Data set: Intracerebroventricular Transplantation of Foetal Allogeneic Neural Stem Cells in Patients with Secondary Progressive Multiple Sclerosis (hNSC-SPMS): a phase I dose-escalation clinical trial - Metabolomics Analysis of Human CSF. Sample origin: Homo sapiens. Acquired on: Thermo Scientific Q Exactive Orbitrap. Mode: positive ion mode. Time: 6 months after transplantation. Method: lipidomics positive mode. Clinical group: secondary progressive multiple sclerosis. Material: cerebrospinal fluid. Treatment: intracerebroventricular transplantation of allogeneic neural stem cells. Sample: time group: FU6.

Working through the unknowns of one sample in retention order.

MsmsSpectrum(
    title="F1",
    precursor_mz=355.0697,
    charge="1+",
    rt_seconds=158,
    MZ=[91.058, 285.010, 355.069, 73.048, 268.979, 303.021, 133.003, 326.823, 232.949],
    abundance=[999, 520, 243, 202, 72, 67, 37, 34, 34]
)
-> Likely siloxane background ion. (p = 0.95)

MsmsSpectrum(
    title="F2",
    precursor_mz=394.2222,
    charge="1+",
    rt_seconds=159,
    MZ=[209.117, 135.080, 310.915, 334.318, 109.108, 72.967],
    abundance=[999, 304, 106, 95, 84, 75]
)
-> Likely Bisphenol A bis(2,3-dihydroxypropyl) ether, CC(C)(c1ccc(OCC(O)CO)cc1)c1ccc(OCC(O)CO)cc1 (C21H28O6, [M+NH4]+). Likely class: Benzene and substituted derivatives. (p = 0.84).
Structure candidates for C21H28O6 [M+NH4]+, most likely first: Bisphenol A bis(2,3-dihydroxypropyl) ether, CC(C)(c1ccc(OCC(O)CO)cc1)c1ccc(OCC(O)CO)cc1, p=0.84; none of these, p=0.16
Peak formulas, by exact mass: 135.080: C9H11O+; 209.117: C12H17O3+

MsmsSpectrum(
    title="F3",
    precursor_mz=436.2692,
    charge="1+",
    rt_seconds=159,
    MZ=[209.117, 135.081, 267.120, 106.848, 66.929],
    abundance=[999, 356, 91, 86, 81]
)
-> Tentative composition C24H38NO6+. (p = 0.57).
Peak formulas, by exact mass: 135.081: C9H11O+; 209.117: C12H17O3+

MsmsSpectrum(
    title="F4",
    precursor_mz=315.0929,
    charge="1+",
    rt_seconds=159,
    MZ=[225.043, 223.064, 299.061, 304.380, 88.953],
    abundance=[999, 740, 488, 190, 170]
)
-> Likely siloxane background ion. (p = 0.95)

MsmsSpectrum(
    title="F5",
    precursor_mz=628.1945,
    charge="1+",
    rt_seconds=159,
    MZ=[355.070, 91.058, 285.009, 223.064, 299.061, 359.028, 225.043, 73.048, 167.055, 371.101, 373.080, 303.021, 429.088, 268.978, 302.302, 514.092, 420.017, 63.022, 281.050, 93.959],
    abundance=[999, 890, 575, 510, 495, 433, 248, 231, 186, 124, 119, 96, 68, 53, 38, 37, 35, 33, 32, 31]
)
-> Likely siloxane background ion. (p = 0.95)

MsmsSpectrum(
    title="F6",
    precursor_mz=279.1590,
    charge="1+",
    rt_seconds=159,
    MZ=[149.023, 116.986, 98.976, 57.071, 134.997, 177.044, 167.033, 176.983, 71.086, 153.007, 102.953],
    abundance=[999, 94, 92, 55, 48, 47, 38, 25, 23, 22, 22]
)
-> Tentatively MEHP, CCCCC(CC)COC(=O)c1ccccc1C(=O)O (C16H22O4, [M+H]+). Likely class: Benzene and substituted derivatives. (p = 0.55).
Structure candidates for C16H22O4 [M+H]+, most likely first: MEHP, CCCCC(CC)COC(=O)c1ccccc1C(=O)O, p=0.55; Dibutyl phthalate, CCCCOC(=O)c1ccccc1C(=O)OCCCC, p=0.08; Octyl hydrogen phthalate, CCCCCCCCOC(=O)c1ccccc1C(=O)O, p=0.06; Diisobutyl phthalate, CC(C)COC(=O)c1ccccc1C(=O)OCC(C)C, p=0.04; none of these, p=0.27
Peak formulas, by exact mass: 57.071: C4H9+; 149.023: C8H5O3+

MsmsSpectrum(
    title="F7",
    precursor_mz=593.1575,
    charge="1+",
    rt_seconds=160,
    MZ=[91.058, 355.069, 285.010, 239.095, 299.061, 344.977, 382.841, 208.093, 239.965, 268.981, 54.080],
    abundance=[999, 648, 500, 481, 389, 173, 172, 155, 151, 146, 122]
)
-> Likely siloxane background ion. (p = 0.95)

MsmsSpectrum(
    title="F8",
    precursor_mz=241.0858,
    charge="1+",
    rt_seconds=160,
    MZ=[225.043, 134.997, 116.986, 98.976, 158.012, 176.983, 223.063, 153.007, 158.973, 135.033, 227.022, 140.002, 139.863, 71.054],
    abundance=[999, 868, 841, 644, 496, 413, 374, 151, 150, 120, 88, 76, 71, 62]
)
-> Likely calcium adduct ion: CaC9H17N2O3+. (p = 0.76) The spectrum may be mixed.

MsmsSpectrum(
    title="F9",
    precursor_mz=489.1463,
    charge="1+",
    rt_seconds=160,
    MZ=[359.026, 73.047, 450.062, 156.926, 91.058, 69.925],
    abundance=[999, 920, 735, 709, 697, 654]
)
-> Likely siloxane background ion. This scan alone may not settle the call. (p = 0.93)

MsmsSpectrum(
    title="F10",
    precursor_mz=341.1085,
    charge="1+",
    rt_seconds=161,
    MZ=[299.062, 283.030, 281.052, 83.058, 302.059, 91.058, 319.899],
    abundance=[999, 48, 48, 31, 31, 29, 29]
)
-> Likely siloxane background ion. (p = 0.95)

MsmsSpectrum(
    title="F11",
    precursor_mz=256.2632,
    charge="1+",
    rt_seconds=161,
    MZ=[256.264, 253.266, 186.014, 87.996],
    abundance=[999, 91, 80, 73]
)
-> Tentative composition C16H34NO+.

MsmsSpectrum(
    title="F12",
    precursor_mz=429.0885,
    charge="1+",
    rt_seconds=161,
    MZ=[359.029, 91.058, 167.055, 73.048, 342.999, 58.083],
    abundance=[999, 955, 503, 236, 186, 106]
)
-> Likely siloxane background ion. (p = 0.95)

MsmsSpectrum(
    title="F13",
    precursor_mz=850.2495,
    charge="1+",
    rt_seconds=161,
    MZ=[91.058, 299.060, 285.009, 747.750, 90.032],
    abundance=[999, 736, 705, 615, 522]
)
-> Likely siloxane background ion. This scan alone may not settle the call. (p = 0.93)

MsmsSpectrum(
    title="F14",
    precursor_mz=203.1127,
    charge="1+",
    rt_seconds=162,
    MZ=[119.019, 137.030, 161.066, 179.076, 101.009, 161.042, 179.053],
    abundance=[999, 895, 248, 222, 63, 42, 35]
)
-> Likely magnesium adduct ion: MgC8H19O4+. (p = 0.80)

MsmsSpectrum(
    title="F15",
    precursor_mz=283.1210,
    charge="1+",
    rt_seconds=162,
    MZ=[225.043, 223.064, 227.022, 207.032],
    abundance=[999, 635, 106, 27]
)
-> Likely siloxane background ion. (p = 0.95)
